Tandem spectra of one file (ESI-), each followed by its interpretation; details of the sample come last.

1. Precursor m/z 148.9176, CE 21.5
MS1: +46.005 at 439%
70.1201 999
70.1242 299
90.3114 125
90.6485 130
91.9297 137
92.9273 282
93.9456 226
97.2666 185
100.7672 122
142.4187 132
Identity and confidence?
Reads as inorganic or metal-containing ion. A better scan would help confirm this. Estimated probability 0.78. RT 1.4 min.

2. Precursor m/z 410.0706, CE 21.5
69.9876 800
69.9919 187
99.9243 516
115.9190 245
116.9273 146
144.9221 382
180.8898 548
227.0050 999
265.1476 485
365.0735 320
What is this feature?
Reads as inorganic or metal-containing ion. Estimated probability 0.80. RT 1.4 min.

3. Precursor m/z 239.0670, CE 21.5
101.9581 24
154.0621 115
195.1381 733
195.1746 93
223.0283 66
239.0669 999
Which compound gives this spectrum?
Composition C10H11N2O5-; not identified further. A better scan would help confirm this. The spectrum may be mixed. RT 1.4 min.

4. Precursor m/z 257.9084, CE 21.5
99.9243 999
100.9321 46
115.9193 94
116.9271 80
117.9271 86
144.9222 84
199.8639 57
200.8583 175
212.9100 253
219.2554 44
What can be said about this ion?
Reads as inorganic or metal-containing ion. Estimated probability 0.80. The spectrum may be mixed. RT 1.4 min.

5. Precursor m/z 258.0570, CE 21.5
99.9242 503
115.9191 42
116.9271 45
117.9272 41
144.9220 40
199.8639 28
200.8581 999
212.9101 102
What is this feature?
Reads as inorganic or metal-containing ion. Estimated probability 0.80. The spectrum may be mixed. RT 1.4 min.

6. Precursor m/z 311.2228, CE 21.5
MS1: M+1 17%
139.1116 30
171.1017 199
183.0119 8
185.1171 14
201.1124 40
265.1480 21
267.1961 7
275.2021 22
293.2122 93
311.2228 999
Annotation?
Likely formula C18H32O4 ([M-H]-, ion C18H31O4-). Estimated probability 0.98. RT 1.3 min.
Peak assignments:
  m/z 171.1017 C9H15O3-
  m/z 201.1124 C10H17O4-
  m/z 275.2021 C18H27O2-
  m/z 293.2122 C18H29O3-
  m/z 311.2228 C18H31O4- precursor
Possible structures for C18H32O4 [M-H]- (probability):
  CCCCCC1OC1CC1OC1CCCCCCCC(=O)O, p=0.18
  other, p=0.82

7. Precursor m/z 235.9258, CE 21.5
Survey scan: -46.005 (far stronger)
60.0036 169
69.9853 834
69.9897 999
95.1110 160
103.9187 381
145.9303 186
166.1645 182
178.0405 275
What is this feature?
Reads as inorganic or metal-containing ion. A better scan would help confirm this. Estimated probability 0.78. RT 1.4 min.

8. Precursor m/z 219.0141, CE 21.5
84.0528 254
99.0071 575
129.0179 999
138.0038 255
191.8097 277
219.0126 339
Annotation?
Tentative composition C7H7O8-. A better scan would help confirm this. RT 1.4 min.

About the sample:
Sample origin: Solanum lycopersicum
MS platform: Thermo Q Exactive Plus Orbitrap
Sample metadata: material: roots; treatment: control (no waterlogging); strain: Moneymaker; method: C30 reversed phase, negative mode; extract: isopropanol/chloroform/methanol lipid extraction; chromatography: Reversed phase; Thermo Accucore C30 (150 x 2.1mm,2.6um)
Data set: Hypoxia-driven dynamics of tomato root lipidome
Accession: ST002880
